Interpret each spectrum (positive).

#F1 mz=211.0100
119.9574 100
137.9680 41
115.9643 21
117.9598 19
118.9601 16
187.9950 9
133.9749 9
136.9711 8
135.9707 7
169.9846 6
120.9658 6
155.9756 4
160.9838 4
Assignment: Reads as inorganic or metal-containing ion. Estimated probability 0.80. It comes off at 11.9 min.

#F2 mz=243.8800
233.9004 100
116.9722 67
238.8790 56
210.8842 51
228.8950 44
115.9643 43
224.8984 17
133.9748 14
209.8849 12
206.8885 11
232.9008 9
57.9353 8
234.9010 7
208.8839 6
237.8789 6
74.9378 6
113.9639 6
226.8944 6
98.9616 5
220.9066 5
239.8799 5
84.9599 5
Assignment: Reads as inorganic or metal-containing ion. Estimated probability 0.80. It comes off at 11.9 min.

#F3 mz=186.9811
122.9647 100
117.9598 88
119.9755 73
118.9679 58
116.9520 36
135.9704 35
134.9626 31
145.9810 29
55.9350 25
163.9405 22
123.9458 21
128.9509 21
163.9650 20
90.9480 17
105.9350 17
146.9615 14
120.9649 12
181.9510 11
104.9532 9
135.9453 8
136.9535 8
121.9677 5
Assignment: Reads as inorganic or metal-containing ion. Estimated probability 0.80. It comes off at 11.9 min.

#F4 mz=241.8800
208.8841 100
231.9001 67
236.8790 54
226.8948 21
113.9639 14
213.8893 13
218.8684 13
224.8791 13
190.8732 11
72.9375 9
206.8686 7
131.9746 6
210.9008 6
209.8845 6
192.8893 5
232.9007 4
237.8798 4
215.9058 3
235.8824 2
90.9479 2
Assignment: Reads as inorganic or metal-containing ion. Estimated probability 0.80. It comes off at 11.9 min.

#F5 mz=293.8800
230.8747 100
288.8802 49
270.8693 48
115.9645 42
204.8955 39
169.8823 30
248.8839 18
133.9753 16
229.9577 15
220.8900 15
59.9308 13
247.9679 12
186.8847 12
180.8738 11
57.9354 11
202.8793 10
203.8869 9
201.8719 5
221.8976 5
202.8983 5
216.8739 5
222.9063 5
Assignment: Reads as inorganic or metal-containing ion. Estimated probability 0.80. It comes off at 11.9 min.

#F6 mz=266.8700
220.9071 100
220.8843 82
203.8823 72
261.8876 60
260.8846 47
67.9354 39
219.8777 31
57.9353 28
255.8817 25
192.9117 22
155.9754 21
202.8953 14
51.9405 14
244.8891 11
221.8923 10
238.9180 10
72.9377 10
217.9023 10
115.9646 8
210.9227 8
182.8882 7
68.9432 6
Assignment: Reads as inorganic or metal-containing ion. Estimated probability 0.80. It comes off at 11.9 min.

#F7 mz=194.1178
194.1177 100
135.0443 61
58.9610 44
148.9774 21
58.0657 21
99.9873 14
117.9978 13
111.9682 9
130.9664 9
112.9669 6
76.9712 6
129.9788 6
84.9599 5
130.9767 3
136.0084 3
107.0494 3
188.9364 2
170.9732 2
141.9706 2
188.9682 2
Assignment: Composition C11H16NO2+; not identified further. It comes off at 11.9 min.

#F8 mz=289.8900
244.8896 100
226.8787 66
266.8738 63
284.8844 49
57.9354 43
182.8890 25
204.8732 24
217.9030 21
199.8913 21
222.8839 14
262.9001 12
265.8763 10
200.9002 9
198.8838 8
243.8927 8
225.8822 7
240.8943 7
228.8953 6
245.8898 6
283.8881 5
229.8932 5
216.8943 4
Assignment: Reads as inorganic or metal-containing ion. Estimated probability 0.80. It comes off at 11.9 min.

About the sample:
MS platform: Q Exactive
Study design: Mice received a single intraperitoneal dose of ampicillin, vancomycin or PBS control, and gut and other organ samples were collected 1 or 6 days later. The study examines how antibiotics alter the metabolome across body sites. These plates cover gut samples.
Run type: blank
Method: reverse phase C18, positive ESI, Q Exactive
Project: ABX 3D Mouse Plates 1-16
Keywords: 3DMouse
